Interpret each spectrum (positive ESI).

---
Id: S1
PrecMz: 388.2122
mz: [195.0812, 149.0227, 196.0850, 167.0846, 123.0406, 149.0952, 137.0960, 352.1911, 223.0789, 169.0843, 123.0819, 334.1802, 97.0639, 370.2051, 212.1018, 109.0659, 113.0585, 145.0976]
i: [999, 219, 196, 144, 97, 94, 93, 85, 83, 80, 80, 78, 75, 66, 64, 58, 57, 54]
ion: ["C14H11O+", "C8H5O3+", null, null, null, "C10H13O+", "C9H13O+", "C22H26NO3+ loss of 2 H2O", null, null, null, "C22H24NO2+ loss of 3 H2O", "C6H9O+", null, null, "C7H9O+", null, null]
Ion formula probably C22H30NO5+. Elutes at 228 s.

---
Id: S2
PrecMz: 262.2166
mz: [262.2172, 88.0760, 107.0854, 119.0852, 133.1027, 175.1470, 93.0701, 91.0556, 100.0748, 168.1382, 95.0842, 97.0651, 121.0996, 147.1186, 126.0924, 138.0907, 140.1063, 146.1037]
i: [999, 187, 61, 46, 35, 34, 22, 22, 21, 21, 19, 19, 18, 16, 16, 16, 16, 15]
ion: ["precursor", "C4H10NO+", "C8H11+", "C9H11+", null, null, "C7H9+", null, "C5H10NO+", "C10H18NO+ loss of C7H10", null, "C6H9O+", null, null, "C7H12NO+", "C8H12NO+", "C8H14NO+", null]
Likely formula C17H27NO ([M+H]+, ion C17H28NO+). Elutes at 203 s.

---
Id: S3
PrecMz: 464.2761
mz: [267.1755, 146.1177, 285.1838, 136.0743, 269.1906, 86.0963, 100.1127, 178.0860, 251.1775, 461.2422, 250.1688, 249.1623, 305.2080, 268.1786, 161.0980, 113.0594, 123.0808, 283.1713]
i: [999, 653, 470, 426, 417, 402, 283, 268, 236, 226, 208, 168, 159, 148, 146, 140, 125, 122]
Small ions: 146.1177 C7H16NO2+, 100.1127 C6H14N+, 86.0963 C5H12N+. Elutes at 218 s.

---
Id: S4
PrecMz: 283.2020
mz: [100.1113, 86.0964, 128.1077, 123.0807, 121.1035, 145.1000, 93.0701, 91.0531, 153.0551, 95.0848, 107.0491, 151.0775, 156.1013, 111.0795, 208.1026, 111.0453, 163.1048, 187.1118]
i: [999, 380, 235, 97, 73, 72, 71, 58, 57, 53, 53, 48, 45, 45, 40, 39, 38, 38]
ion: ["C6H14N+", "C5H12N+", "C7H14NO+", null, null, null, "C7H9+", null, "C8H9O3+", "C7H11+", "C7H7O+", null, "C8H14NO2+", null, null, null, null, null]
Ion formula probably C15H27N2O3+. Elutes at 210 s.

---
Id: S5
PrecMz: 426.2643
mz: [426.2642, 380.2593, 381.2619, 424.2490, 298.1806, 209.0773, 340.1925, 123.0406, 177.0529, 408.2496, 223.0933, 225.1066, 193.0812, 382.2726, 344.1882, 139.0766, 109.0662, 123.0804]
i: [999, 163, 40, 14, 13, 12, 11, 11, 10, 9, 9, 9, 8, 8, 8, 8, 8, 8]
ion: ["precursor", "C25H34NO2+ loss of CH2O2", null, null, "C19H24NO2+", null, null, null, null, null, null, null, null, null, null, null, null, null]
Ion formula probably C26H36NO4+. Elutes at 203 s.

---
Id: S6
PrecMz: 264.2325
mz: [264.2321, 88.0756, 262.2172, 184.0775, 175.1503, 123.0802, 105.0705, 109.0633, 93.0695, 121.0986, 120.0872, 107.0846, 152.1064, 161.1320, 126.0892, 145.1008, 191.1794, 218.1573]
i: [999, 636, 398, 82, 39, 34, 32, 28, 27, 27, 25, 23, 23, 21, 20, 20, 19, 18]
ion: ["precursor", "C4H10NO+", null, null, null, null, "C8H9+", null, "C7H9+", null, null, null, null, null, null, null, null, null]
Ion formula probably C17H30NO+. Elutes at 204 s.
Possible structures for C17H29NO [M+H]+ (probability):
  Victoxinine, C=C1C2CN(CCO)CC3C2C(C(C)C)CCC13C: 0.19
  4-[(3,5-dimethyl-1-adamantyl)methyl]morpholine, CC12CC3CC(C)(C1)CC(CN1CCOCC1)(C3)C2: 0.06
  CCCC(C)C(C)C1=C(OCC(C)=NC)CCC=C1: 0.05
  none of these: 0.70

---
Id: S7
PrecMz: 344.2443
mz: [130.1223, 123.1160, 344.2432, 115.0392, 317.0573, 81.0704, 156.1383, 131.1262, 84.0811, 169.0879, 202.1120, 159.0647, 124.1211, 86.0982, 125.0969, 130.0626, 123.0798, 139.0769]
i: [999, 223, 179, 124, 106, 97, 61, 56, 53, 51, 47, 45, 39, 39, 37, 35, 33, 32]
ion: ["C7H16NO+", "C9H15+", "precursor", "C5H7O3+", null, "C6H9+", "C9H18NO+", null, "C5H10N+", null, null, "C7H11O4+", null, null, null, null, null, null]
Likely formula C18H33NO5 ([M+H]+, ion C18H34NO5+). Elutes at 173 s.

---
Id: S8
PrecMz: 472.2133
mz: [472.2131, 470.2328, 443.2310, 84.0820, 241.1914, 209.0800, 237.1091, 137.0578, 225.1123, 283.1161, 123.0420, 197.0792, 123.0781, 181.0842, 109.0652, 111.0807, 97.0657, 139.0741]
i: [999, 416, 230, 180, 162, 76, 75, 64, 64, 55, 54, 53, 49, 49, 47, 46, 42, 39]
Small ions: 111.0807 C7H11O+, 109.0652 C7H9O+. Elutes at 216 s.

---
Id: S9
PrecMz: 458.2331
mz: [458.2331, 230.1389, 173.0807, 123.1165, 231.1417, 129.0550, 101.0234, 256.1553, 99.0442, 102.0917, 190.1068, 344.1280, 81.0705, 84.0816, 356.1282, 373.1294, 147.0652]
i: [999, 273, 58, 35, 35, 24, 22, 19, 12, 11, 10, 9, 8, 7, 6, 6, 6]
Formula candidates: C29H32NO4+ (score 0.84, explains 85%). Top candidate: [M+H]+ of C29H31NO4. If C29H32NO4+: fragment formulas: 256.1553 C13H22NO4+, 230.1389 C11H20NO4+, 173.0807 C8H13O4+, 129.0550 C6H9O3+, 123.1165 C9H15+, 102.0917 C5H12NO+, 101.0234 C4H5O3+, 99.0442 C5H7O2+. Elutes at 202 s.

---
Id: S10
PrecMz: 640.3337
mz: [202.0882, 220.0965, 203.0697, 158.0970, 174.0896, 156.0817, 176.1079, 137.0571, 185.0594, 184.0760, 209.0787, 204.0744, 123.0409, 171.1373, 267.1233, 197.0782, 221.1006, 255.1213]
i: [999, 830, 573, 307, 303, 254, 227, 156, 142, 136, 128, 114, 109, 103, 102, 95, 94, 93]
Small ions: 158.0970 C11H12N+. Elutes at 230 s.

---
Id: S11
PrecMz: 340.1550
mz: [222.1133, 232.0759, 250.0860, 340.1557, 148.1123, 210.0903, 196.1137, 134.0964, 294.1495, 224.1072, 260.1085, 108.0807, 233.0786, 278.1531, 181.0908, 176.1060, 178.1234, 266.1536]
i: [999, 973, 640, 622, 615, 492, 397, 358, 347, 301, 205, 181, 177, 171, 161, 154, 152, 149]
ion: ["C12H16NO3+", null, "C16H12NO2+ loss of C4H10O2", "precursor", "C10H14N+", null, null, "C9H12N+", "C19H20NO2+ loss of CH2O2", "C15H14NO+", null, "C7H10N+", null, "C19H20NO+ loss of CH2O3", null, null, "C11H16NO+", "C18H20NO+ loss of C2H2O3"]
Likely formula C20H21NO4 ([M+H]+, ion C20H22NO4+). Elutes at 234 s.

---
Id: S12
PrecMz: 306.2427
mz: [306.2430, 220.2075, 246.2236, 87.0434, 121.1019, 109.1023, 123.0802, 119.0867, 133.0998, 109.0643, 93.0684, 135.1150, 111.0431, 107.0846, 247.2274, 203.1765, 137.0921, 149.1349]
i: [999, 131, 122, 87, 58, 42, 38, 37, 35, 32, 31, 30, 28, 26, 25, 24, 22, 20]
Ion formula probably C19H32NO2+. Elutes at 226 s.

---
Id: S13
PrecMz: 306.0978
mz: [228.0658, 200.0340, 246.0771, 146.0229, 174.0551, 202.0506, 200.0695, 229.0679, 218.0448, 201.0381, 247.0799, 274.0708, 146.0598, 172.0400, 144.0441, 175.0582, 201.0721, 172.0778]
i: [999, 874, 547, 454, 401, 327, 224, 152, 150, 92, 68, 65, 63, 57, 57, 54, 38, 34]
ion: ["C13H10NO3+ loss of C2H6O3", "C11H6NO3+", "C13H12NO4+ loss of C2H4O2", null, "C10H8NO2+", "C11H8NO3+", null, null, "C11H8NO4+ loss of C4H8O2", null, null, "C14H12NO5+ loss of CH4O", "C9H8NO+", "C10H6NO2+", "C9H6NO+", null, null, null]
Ion formula probably C15H16NO6+. Elutes at 198 s.

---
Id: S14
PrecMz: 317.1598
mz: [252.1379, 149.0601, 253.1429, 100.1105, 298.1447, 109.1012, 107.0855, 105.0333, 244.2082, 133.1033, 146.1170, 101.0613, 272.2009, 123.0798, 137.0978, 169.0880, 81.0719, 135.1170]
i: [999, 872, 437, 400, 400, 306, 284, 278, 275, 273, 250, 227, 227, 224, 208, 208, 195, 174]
Ion formula probably C15H25O7+. Elutes at 222 s.

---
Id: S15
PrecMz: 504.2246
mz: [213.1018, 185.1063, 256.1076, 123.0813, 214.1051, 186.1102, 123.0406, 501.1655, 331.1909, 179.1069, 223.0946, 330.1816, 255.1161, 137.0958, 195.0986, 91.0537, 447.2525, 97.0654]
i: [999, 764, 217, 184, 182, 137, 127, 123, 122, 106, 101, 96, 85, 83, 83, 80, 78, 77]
ion: ["C13H13N2O+", null, "C14H14N3O2+", null, null, null, null, null, null, "C11H15O2+", "C10H13N3O3+•", "C18H24N3O3+", "C20H15+", "C9H13O+", "C6H15N2O5+", "C7H7+", null, "C6H9O+"]
Likely Scequinadoline I, CC(C)C1(O)NC(=O)C(CC2(O)c3ccccc3N3C(=O)C(C)(C)NC32)n2c1nc1ccccc1c2=O or a close isomer (C27H29N5O5, [M+H]+). Elutes at 235 s.
Possible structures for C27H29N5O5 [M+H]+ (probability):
  Scequinadoline I, CC(C)C1(O)NC(=O)C(CC2(O)c3ccccc3N3C(=O)C(C)(C)NC32)n2c1nc1ccccc1c2=O: 0.39
  none of these: 0.61

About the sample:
Organism or sample type: Lophiostoma corticola
Instrument: impact HD
Study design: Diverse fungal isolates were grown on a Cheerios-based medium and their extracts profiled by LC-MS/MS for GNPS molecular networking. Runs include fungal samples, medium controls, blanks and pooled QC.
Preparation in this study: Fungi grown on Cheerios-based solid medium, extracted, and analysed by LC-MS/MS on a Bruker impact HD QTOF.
Medium: Cheerios-based medium
Material: fungal culture extract
Study: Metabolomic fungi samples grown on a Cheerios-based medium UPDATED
Keywords: Metabolomic, fungi, Microbes, Cheerios
